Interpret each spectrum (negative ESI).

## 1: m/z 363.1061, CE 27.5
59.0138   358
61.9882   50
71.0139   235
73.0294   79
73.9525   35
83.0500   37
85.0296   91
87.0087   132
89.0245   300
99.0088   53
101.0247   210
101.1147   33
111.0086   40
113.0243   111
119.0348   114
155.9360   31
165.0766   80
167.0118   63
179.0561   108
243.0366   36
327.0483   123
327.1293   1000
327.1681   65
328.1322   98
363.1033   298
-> Neutral losses: HCl to 327.1293. Low-mass fragments fit 113.0243 C5H5O3-, 101.0247 C4H5O3-, 99.0088 C4H3O3-, 89.0245 C3H5O3-, 87.0087 C3H3O3-, 85.0296 C4H5O2-, 73.0294 C3H5O2-, 71.0139 C3H3O2-, 59.0138 C2H3O2-. No confident formula. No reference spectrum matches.

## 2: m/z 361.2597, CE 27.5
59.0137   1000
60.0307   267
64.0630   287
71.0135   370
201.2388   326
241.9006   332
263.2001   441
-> Ion formula C19H37O6-; adduct and structure open.

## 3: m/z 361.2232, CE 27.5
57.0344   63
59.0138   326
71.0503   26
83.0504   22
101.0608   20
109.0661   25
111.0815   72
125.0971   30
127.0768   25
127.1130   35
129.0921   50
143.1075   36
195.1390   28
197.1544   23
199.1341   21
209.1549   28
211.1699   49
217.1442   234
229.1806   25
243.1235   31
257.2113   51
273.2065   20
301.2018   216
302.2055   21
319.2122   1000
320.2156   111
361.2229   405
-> Ion formula C18H33O7-; adduct and structure open.

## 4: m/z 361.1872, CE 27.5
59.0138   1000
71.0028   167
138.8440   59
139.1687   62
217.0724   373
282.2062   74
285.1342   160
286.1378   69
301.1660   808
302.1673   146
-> Neutral losses: C2H4O2 to 301.1660. Low-mass fragments fit 59.0138 C2H3O2-. No confident formula. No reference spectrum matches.

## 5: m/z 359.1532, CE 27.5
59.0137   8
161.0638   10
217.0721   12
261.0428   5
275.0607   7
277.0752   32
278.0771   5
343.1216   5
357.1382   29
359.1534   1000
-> Low-mass fragments fit 59.0137 C2H3O2-. Ranked ion formulas (unconfirmed): C17H27O6S-, score 0.13. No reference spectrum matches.

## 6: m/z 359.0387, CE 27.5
59.0137   191 (C2H3O2-)
61.9883   115
68.9982   91 (C3HO2-)
69.0346   84 (C4H5O-)
71.0138   404 (C3H3O2-)
72.9931   475 (C2HO3-)
75.0088   115 (C2H3O3-)
83.0138   173 (C4H3O2-)
85.0297   123 (C4H5O2-)
87.0087   666 (C3H3O3-)
97.0298   120 (C5H5O2-)
99.0090   217 (C4H3O3-)
101.0244   144 (C4H5O3-)
111.0087   260 (C5H3O3-)
113.0245   166 (C5H5O3-)
115.0037   225 (C4H3O4-)
123.0089   451
125.0247   248 (C6H5O3-)
127.0038   1000 (C5H3O4-)
129.0193   366 (C5H5O4-)
138.0323   520 (C7H6O3-•)
141.0196   91 (C6H5O4-)
153.0194   86 (C7H5O4-)
153.0554   128 (C8H9O3-)
154.9986   91
157.0140   428 (C6H5O5-)
166.9992   79
169.0140   126 (C7H5O5-)
175.0248   484 (C6H7O6-)
182.0218   401 (C8H6O5-•)
197.0456   971 (C9H9O5-)
199.0251   301 (C8H7O6-)
229.0359   368 (C9H9O7-)
257.0301   96 (C10H9O8-)
287.0412   621 (C11H11O9- (H5ClO2 lost))
305.0511   547
-> Best ion formula, uncertain: C11H16ClO11-. Confidence 0.76.

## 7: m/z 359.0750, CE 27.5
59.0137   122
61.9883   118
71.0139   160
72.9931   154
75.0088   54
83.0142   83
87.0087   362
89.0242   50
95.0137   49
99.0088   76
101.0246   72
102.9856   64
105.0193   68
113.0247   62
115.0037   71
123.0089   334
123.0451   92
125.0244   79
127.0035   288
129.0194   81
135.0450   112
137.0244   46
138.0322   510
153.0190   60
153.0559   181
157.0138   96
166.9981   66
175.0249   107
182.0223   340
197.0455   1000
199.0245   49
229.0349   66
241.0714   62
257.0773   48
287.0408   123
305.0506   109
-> Ranked ion formulas (unconfirmed): C11H20O11P-, score 0.53. If C11H20O11P-: assigned ions: 199.0245 C8H7O6-, 197.0455 C9H9O5-, 175.0249 C6H7O6-, 157.0138 C6H5O5-, 153.0559 C8H9O3-, 153.0190 C7H5O4-, 137.0244 C7H5O3-, 135.0450 C8H7O2-, 129.0194 C5H5O4-, 127.0035 C5H3O4-, 125.0244 C6H5O3-, 123.0451 C7H7O2-, 115.0037 C4H3O4-, 113.0247 C5H5O3-, 105.0193 C3H5O4-, 101.0246 C4H5O3-, 99.0088 C4H3O3-, 95.0137 C5H3O2-, 89.0242 C3H5O3-, 87.0087 C3H3O3-, 83.0142 C4H3O2-, 75.0088 C2H3O3-, 72.9931 C2HO3-, 71.0139 C3H3O2-, 59.0137 C2H3O2-. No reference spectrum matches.

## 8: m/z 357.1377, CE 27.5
120.9966   1000 (C3H5O3S-)
313.1451   49
315.1817   27
-> Best ion formula, uncertain: C17H25O6S-. Confidence 0.74.

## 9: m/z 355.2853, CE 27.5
61.9882   31
85.0296   29 (C4H5O2-)
159.0959   14
293.2849   662 (C20H37O- (CH2O3 lost))
294.2879   97
311.2967   17
334.7658   14
337.2749   193 (C21H37O3- (H2O lost))
338.2781   31
355.2852   1000 (C21H39O4- precursor)
-> Tentatively Japanic acid, O=C(O)CCCCCCCCCCCCCCCCCCCC(=O)O or a related isomer (C21H40O4, [M-H]-). Likely class: Fatty Acyls. Confidence 0.51.
Chance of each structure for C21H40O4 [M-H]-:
Japanic acid, O=C(O)CCCCCCCCCCCCCCCCCCCC(=O)O (0.39)
not listed (0.61)

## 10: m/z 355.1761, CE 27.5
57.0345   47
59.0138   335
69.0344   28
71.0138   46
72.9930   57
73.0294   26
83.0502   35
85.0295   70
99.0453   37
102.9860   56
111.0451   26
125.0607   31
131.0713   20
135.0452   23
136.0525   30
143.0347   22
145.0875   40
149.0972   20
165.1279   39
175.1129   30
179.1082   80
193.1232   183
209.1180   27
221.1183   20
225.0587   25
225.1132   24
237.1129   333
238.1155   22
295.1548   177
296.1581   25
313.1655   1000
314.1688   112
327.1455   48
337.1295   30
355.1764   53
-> Neutral losses: C2H2O to 313.1655, C2H4O2 to 295.1548, C6H10O5 to 193.1232. Low-mass fragments fit 85.0295 C4H5O2-, 72.9930 C2HO3-, 59.0138 C2H3O2-. No confident formula. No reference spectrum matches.

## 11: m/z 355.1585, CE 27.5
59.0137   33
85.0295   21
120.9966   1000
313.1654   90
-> Ranked ion formulas (unconfirmed): C18H27O5S-, score 0.86. The first would be C18H28O5S as [M-H]-. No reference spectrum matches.

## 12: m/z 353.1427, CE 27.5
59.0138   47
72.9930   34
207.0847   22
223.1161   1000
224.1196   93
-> Ranked ion formulas (unconfirmed): C18H25O5S-, score 0.38. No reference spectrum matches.

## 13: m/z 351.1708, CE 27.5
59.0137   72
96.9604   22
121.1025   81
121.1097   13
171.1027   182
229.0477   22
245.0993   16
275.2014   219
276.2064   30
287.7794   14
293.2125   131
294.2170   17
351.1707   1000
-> Low-mass fragments fit 121.1025 C9H13-, 59.0137 C2H3O2-. No confident formula. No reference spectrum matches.

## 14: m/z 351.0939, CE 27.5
59.0138   1000 (C2H3O2-)
61.9884   36
71.0139   360 (C3H3O2-)
72.9931   61 (C2HO3-)
73.0293   55 (C3H5O2-)
81.0347   23
83.0141   46 (C4H3O2-)
85.0294   147 (C4H5O2-)
87.0088   473 (C3H3O3-)
89.0246   240 (C3H5O3-)
93.0347   25
99.0089   256 (C4H3O3-)
101.0245   293 (C4H5O3-)
111.0087   40 (C5H3O3-)
113.0247   214 (C5H5O3-)
119.0352   314 (C4H7O4-)
123.0452   108 (C7H7O2-)
127.0403   42 (C6H7O3-)
129.0196   62 (C5H5O4-)
137.0248   66 (C7H5O3-)
153.0193   58 (C7H5O4-)
153.0558   208 (C8H9O3-)
155.0355   59 (C7H7O4-)
313.1138   88
315.1089   67
-> C13H19O11-; most likely C13H20O11 as [M-H]-. No structure assigned. Confidence 0.83.

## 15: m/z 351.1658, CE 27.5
57.0344   32
59.0138   716 (C2H3O2-)
71.0139   96 (C3H3O2-)
71.0502   29
72.9930   21
73.0295   81 (C3H5O2-)
85.0295   39
87.0450   48 (C4H7O2-)
89.0247   42 (C3H5O3-)
97.0659   30
99.0816   87 (C6H11O-)
101.0244   59 (C4H5O3-)
101.0608   31
113.0244   30
113.0972   33
125.0971   22
127.0767   53 (C7H11O2-)
135.0298   40 (C4H7O5-)
141.0927   21
143.0714   21
143.1078   126 (C8H15O2-)
157.1240   26
161.0461   21
166.0513   23
169.0871   23
171.1026   35
189.1133   102 (C9H17O4-)
203.0923   107 (C9H15O5-)
215.1284   46
219.1236   27
233.1392   1000 (C11H21O5-)
234.1429   82
307.1297   46
351.1657   704 (C15H27O9- precursor)
-> Best ion formula, uncertain: C15H27O9-. Confidence 0.83.

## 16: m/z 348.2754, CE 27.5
59.0138   1000 (C2H3O2-)
61.9883   47
71.0137   43 (C3H3O2-)
89.0241   27
143.1030   24
164.0741   21
168.0337   24
269.0446   34
-> C18H38NO5-; most likely C18H39NO5 as [M-H]-. No structure assigned. Confidence 0.82.
Chance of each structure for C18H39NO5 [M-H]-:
6-(dodecylamino)hexane-1,2,3,4,5-pentol, CCCCCCCCCCCCNCC(O)C(O)C(O)C(O)CO (0.13)
6-[methyl(undecyl)amino]hexane-1,2,3,4,5-pentol, CCCCCCCCCCCN(C)CC(O)C(O)C(O)C(O)CO (0.05)
not listed (0.82)

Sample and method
Source given for the study: Euonymus alatus
MS platform: Q Exactive
Data set: Reference metabolome of Euonymus alatus, several tissues, redundant spectra removed
